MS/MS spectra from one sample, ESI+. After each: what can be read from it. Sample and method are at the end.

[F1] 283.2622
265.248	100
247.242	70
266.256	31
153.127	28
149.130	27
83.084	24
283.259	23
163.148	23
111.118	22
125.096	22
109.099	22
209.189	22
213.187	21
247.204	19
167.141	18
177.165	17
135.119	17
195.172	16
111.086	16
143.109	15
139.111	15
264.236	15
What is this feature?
Ion formula C18H35O2+; adduct and structure open. Retention time: 471 s.

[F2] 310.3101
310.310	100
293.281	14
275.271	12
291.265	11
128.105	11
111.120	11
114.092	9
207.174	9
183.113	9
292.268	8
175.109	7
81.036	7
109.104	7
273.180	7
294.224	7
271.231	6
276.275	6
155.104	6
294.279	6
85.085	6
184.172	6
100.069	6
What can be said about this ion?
Tentative composition C20H40NO+. Retention time: 472 s.

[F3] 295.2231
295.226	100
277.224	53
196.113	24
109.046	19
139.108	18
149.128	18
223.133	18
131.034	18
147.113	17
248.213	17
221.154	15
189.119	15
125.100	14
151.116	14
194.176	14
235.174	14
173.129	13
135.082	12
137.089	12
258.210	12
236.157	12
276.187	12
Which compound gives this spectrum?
Tentative composition C18H31O3+. This scan alone may not settle the call. Some main peaks are unassigned, so the spectrum may be mixed. Retention time: 478 s.

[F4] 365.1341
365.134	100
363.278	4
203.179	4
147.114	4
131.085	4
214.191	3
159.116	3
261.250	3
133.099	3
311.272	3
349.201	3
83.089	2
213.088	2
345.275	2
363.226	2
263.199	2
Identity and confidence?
Tentative composition C20H22NaO5+. This ion alone may not settle the call. Retention time: 486 s.

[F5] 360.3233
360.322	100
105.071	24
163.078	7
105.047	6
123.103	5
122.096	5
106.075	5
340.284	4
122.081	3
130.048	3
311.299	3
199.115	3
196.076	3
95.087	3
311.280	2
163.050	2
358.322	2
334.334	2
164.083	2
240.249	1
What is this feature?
Fragments with one fitting formula: 122.081 C4H12NO3+, 95.087 C7H11+. Candidate ion formulas, none certain: C24H42NO+ (34% of fragment height). Retention time: 486 s.

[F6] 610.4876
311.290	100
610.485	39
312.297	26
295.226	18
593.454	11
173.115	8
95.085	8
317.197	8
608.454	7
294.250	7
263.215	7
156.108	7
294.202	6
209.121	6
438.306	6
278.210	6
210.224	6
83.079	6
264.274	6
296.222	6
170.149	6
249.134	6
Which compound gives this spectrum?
Ion formula C32H68NO9+; adduct and structure open. This ion alone may not settle the call. Some main peaks are unassigned, so the spectrum may be mixed. Retention time: 490 s.

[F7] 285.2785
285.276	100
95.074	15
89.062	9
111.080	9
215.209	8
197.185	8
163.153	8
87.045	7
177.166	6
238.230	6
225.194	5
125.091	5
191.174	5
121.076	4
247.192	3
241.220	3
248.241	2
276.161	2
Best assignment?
Tentative composition C18H37O2+. This scan alone may not settle the call. Retention time: 491 s.

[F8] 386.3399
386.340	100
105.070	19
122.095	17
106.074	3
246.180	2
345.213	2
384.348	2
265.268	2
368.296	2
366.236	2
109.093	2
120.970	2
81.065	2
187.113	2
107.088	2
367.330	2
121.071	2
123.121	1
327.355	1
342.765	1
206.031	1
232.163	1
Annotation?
Ion formula C26H44NO+; adduct and structure open. Retention time: 491 s.

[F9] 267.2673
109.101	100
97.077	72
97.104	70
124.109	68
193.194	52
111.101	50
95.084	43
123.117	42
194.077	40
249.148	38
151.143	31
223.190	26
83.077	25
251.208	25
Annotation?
Tentative composition C18H35O+. Retention time: 492 s.

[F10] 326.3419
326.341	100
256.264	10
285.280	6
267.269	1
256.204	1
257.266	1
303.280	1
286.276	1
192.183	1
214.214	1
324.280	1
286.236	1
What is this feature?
Tentatively amylamine-C16:0, CCCCCCCCCCCCCCCC(=O)NCCCCC or a related isomer (C21H43NO, [M+H]+). (p = 0.63). Retention time: 492 s.
Possible structures for C21H43NO [M+H]+ (probability): amylamine-C16:0, CCCCCCCCCCCCCCCC(=O)NCCCCC, p=9%; CCCCCCCCCCCCCCCC(=O)NCC(C)CC (in silico), p=4%; N-(3-methylbutyl)hexadecanamide, CCCCCCCCCCCCCCCC(=O)NCCC(C)C, p=4%; other, p=83%
Peaks: 256.264 = C16H34NO+ (loss of C5H10); 267.269 = C18H35O+ (loss of C3H9N); 326.341 = C21H44NO+ precursor

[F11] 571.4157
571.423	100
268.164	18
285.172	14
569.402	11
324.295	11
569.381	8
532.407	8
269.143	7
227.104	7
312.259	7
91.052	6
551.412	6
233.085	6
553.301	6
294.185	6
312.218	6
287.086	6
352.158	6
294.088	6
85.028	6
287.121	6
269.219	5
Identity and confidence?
Tentative composition C30H60NaO8+. This ion alone may not settle the call. Retention time: 493 s.

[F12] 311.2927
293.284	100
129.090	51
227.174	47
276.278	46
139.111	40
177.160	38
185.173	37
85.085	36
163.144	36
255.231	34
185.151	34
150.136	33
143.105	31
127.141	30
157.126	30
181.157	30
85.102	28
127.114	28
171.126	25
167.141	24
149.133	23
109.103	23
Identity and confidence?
Tentative composition C20H39O2+. Some main peaks are unassigned, so the spectrum may be mixed. Retention time: 495 s.

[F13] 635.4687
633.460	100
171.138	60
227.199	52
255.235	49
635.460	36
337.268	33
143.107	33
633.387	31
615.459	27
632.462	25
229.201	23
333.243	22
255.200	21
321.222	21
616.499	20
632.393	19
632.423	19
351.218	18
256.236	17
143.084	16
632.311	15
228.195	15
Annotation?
Tentative composition C34H67O10+. This scan alone may not settle the call. Retention time: 498 s.

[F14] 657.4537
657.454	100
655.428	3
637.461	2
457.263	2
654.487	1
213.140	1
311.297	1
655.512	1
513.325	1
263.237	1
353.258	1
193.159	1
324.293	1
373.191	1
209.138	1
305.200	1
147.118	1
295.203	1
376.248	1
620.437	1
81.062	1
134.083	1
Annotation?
Ion formula C34H66NaO10+; adduct and structure open. This ion alone may not settle the call. Retention time: 499 s.

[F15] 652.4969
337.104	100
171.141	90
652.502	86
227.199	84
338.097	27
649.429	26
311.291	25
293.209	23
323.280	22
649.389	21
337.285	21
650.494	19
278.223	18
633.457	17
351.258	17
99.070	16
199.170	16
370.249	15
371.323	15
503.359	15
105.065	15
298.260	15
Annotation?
Ion formula C34H70NO10+; adduct and structure open. This scan alone may not settle the call. Retention time: 499 s.

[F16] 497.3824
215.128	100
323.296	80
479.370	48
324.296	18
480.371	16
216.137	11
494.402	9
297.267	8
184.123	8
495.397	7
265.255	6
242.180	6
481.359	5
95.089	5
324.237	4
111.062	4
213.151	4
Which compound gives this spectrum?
Tentative composition C29H53O6+. (p = 0.63). Retention time: 500 s.
Peaks: 213.151 = C12H21O3+; 215.128 = C11H19O4+; 265.255 = C18H33O+; 323.296 = C21H39O2+; 479.370 = C29H51O5+ (loss of H2O)

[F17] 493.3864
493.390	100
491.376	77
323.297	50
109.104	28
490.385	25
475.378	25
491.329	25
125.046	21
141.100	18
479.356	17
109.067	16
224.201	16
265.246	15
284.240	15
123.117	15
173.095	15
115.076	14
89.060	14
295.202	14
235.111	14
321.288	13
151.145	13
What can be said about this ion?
Neutral losses: H2O to 475.378. Fragments with one fitting formula: 89.060 C4H9O2+. Retention time: 500 s.

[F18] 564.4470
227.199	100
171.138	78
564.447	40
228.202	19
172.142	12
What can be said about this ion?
Tentatively CCCCCCCCCCCC(=O)OCCOCCOCCOCCOCCOC(=O)CCCCCCC or a related isomer (C30H58O8, [M+NH4]+). (p = 0.69). Retention time: 501 s.
Possible structures for C30H58O8 [M+NH4]+ (probability): CCCCCCCCCCCC(=O)OCCOCCOCCOCCOCCOC(=O)CCCCCCC, p=69%; CCCCCCCCCCCC(=O)OCCOCCOCCOCCOCCOC(=O)C(CC)CCCC, p=7%; other, p=24%
Peaks: 171.138 = C10H19O2+; 227.199 = C14H27O2+; 564.447 = C30H62NO8+ precursor

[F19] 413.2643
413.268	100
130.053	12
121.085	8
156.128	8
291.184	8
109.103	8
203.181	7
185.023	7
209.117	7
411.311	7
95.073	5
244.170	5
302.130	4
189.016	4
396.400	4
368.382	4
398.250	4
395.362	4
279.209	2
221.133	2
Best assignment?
Tentative composition C24H38NaO4+. This scan alone may not settle the call. Retention time: 505 s.

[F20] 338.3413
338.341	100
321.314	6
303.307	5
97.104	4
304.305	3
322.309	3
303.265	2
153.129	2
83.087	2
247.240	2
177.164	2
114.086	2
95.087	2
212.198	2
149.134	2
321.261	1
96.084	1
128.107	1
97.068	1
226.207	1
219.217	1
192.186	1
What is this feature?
Likely the lipid FA 22:1 amide (C22H43NO, [M+H]+). Retention time: 506 s.

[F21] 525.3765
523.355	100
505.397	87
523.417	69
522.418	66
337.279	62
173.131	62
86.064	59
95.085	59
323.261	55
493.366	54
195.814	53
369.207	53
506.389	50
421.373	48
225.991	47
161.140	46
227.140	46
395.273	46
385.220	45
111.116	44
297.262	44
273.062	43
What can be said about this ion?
Ion formula C28H54NaO7+; adduct and structure open. This ion alone may not settle the call. Retention time: 506 s.

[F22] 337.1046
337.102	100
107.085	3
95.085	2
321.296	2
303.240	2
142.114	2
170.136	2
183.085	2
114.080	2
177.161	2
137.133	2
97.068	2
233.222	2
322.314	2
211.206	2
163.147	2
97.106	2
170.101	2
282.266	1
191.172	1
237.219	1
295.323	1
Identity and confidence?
Tentative composition C18H18NaO5+. This ion alone may not settle the call. Retention time: 513 s.

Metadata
Organism or sample type: Homo sapiens
Instrument: maXis
Study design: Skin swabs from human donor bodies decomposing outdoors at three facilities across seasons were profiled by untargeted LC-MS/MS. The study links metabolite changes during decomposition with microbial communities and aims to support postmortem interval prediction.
Sample metadata: material: skin swab; treatment: decomposition of donor body outdoors; method: reverse phase C18, positive ESI, maXis II; clinical group: deceased; extract: 80% methanol
Dataset: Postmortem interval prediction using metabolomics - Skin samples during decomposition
